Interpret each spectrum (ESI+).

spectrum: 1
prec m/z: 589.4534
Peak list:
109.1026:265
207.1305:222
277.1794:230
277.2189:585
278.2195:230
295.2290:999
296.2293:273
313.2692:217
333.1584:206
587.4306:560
Possibly a dimer of the ion at 295.2290. Small ions: 109.1026 C8H13+. No confident formula. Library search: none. RT 500 s.

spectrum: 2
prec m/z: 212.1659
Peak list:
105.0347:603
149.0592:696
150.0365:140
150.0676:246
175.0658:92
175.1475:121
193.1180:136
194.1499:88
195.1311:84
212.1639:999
Ion formula probably C12H22NO2+. This scan alone may not settle the call. RT 236 s.

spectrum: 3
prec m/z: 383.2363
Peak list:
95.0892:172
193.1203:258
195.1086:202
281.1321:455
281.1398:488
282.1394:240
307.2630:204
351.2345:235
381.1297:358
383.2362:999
No confident formula. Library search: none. RT 323 s.

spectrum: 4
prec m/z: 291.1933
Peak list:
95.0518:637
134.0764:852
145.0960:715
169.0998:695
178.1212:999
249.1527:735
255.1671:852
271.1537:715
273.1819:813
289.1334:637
Ion formula probably C18H27O3+. This scan alone may not settle the call. Much of the strong signal is not assigned to this ion. RT 222 s.

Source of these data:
Organism: Homo sapiens
Mass spectrometer: maXis
Preparation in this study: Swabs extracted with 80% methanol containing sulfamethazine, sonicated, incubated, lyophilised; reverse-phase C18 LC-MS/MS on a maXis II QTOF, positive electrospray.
Material: skin swab
Method: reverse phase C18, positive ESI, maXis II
Treatment: decomposition of donor body outdoors
Clinical group: deceased
Extract: 80% methanol
Title: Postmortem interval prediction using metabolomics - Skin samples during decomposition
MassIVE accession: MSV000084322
